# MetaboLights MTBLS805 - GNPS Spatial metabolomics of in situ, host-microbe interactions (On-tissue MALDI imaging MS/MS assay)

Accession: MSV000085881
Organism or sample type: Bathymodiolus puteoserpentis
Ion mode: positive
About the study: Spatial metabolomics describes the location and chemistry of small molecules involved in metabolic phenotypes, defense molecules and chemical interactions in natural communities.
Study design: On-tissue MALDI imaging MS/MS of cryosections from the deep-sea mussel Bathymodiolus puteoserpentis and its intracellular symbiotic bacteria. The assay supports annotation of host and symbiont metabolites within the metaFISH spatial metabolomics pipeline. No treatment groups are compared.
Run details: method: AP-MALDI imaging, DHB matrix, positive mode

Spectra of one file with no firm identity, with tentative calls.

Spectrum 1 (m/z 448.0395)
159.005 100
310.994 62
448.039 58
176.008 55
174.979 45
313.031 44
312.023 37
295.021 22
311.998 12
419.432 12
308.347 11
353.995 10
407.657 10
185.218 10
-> Not annotated.

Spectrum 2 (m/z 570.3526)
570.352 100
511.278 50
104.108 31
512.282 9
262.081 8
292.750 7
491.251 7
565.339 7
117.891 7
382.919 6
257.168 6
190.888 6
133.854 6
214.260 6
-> Tentatively the lipid LPC 20:2 or its isomer PC O-20:2 (C28H54NO7P, [M+Na]+).

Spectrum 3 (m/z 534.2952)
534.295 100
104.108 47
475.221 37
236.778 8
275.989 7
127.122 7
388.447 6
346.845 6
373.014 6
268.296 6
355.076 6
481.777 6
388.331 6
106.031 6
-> Tentatively the lipid LPC 16:0 (C24H50NO7P, [M+K]+).

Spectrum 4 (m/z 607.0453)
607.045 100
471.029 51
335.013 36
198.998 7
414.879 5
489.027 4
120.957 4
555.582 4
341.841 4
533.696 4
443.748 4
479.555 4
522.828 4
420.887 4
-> Likely inorganic or metal-containing ion.

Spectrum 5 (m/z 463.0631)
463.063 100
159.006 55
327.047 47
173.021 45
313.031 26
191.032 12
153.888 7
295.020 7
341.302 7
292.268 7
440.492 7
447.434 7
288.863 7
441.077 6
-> Candidate ion formulas, none certain: C22H16NaO10+, score 0.09.

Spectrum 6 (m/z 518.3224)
104.108 100 C5H14NO+
518.321 80 precursor
459.247 78 C21H41NaO7P+ (C3H9N lost)
458.235 29
146.982 12 C2H5NaO4P+
103.076 8
453.327 8
514.721 7
426.983 7
493.726 7
167.170 7
456.057 7
322.739 7
330.232 7
-> Tentatively the lipid LPC 16:0 (C24H50NO7P, [M+Na]+).

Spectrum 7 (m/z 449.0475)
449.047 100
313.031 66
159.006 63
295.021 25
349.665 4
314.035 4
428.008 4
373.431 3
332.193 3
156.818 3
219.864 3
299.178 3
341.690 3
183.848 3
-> Candidate ion formulas, none certain: C21H14NaO10+, score 0.17.

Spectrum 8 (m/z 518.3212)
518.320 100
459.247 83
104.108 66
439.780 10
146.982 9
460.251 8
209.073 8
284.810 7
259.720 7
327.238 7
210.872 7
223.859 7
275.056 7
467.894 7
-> Ion formula C24H50NNaO7P+; adduct and structure open.

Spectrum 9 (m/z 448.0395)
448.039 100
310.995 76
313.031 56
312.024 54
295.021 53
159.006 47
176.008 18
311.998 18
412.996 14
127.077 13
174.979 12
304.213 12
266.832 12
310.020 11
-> Not annotated.

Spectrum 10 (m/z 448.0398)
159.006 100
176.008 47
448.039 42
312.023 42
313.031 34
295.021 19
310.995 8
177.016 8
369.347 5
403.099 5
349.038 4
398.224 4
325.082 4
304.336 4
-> Unassigned.

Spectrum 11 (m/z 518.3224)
518.321 100 precursor
459.247 84 C21H41NaO7P+ (C3H9N lost)
104.108 76 C5H14NO+
146.982 18 C2H5NaO4P+
313.273 6 C19H37O3+
458.235 5
262.252 4 C18H32N+
460.250 3
-> Tentatively the lipid LPC 16:0 (C24H50NO7P, [M+Na]+).

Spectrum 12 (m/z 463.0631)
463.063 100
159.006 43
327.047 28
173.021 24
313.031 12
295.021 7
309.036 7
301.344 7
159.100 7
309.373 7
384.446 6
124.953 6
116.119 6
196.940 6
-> Candidate ion formulas, none certain: C17H20O13P+, score 0.22.

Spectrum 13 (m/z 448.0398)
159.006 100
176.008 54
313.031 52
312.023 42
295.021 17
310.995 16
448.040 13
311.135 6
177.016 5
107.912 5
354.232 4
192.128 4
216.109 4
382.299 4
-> Unknown.

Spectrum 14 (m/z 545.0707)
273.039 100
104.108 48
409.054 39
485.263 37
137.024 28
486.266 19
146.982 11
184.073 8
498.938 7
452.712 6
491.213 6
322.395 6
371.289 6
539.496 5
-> Ion formula probably C28H17O12+.

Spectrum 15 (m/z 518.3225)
459.247 100 C21H41NaO7P+ (C3H9N lost)
104.108 98 C5H14NO+
518.320 38 precursor
146.982 26 C2H5NaO4P+
313.273 13 C19H37O3+
458.235 12
184.073 6
460.251 5
-> Likely the lipid LPC 16:0 (C24H50NO7P, [M+Na]+).

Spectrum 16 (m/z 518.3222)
518.321 100 precursor
104.108 98 C5H14NO+
459.247 89 C21H41NaO7P+ (C3H9N lost)
458.235 27
146.982 26 C2H5NaO4P+
313.273 14 C19H37O3+
460.251 6
-> Tentatively the lipid LPC 16:0 (C24H50NO7P, [M+Na]+).

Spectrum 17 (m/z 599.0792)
599.078 100 precursor
463.063 65 C22H16NaO10+
159.005 42 C7H4NaO3+
327.047 41 C15H12NaO7+
449.047 36 C21H14NaO10+
173.021 31 C8H6NaO3+
313.031 20 C14H10NaO7+
295.021 11 C14H8NaO6+
309.036 6 C15H10NaO6+
583.377 4
585.136 4
312.024 4
462.055 3
288.702 3
-> Ion formula probably C29H20NaO13+.

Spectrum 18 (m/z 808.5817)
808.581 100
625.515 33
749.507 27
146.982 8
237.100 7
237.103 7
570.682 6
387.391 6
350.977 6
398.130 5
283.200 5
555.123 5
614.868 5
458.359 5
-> Tentatively the lipid PC 36:2 (C44H84NO8P, [M+Na]+).

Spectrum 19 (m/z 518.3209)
518.320 100 precursor
459.247 92 C21H41NaO7P+ (C3H9N lost)
104.108 73 C5H14NO+
460.250 14
458.234 9
204.103 7
311.924 7
395.026 7
246.118 7
435.703 7
157.954 7
329.789 7
475.652 7
259.039 6
-> Likely the lipid LPC 16:0 (C24H50NO7P, [M+Na]+).

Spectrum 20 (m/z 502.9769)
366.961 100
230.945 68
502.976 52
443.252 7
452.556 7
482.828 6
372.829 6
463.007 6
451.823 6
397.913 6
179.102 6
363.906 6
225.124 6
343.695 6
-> Likely inorganic or metal-containing ion.

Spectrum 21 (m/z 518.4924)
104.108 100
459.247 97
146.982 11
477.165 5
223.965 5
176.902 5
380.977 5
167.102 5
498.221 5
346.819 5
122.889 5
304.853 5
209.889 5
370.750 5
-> Ion formula probably C34H64NO2+. The call may need more than this one scan.

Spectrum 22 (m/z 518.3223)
518.321 100 precursor
459.247 53 C21H41NaO7P+ (C3H9N lost)
104.108 39 C5H14NO+
491.939 7
389.869 7
405.161 7
146.982 7 C2H5NaO4P+
388.762 7
191.851 6
141.849 6
107.965 6
272.769 6
260.263 6
107.030 6
-> Tentatively the lipid LPC 16:0 (C24H50NO7P, [M+Na]+).

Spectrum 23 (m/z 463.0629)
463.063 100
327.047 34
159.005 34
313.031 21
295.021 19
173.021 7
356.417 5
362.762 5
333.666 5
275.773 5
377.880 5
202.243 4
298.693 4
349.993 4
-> Candidate ion formulas, none certain: C17H20O13P+, score 0.27; C22H16NaO10+, score 0.12.

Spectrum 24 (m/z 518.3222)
518.321 100 precursor
459.247 26 C21H41NaO7P+ (C3H9N lost)
104.108 20 C5H14NO+
404.150 3
460.250 3
424.730 3
431.707 3
416.366 3
516.615 3
318.775 3
475.558 3
273.332 2
176.948 2
228.816 2
-> Tentatively the lipid LPC 16:0 (C24H50NO7P, [M+Na]+).

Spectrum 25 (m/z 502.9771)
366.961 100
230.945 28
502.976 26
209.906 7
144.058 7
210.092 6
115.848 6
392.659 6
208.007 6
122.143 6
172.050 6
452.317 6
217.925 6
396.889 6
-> Fragments with one fitting formula: 172.050 C9H6N3O+.

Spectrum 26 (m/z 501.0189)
365.003 100 C13H11NaO9P+
501.018 82 precursor
350.987 47 C12H9NaO9P+
228.987 24 C6H7NaO6P+
214.971 7 C5H5NaO6P+
396.881 7
491.169 7
491.148 7
384.696 7
237.090 6
185.007 6 C5H6NaO6+
312.906 6
491.185 6
348.314 6
-> Ion formula probably C20H15NaO12P+.

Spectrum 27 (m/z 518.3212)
518.321 100 precursor
459.247 75 C21H41NaO7P+ (C3H9N lost)
104.108 69 C5H14NO+
458.235 7
184.073 5
475.982 5
501.358 5
313.273 5 C19H37O3+
461.744 5
435.887 5
309.809 5
326.252 4
481.014 4
453.087 4
-> Tentatively the lipid LPC 16:0 (C24H50NO7P, [M+Na]+).

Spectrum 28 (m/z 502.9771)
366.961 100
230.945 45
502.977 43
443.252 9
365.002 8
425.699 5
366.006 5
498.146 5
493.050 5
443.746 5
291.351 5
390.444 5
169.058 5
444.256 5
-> Likely inorganic or metal-containing ion.

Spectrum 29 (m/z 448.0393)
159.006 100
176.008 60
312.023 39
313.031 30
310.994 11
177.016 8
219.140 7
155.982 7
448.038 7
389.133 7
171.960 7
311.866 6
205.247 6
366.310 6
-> No annotation.
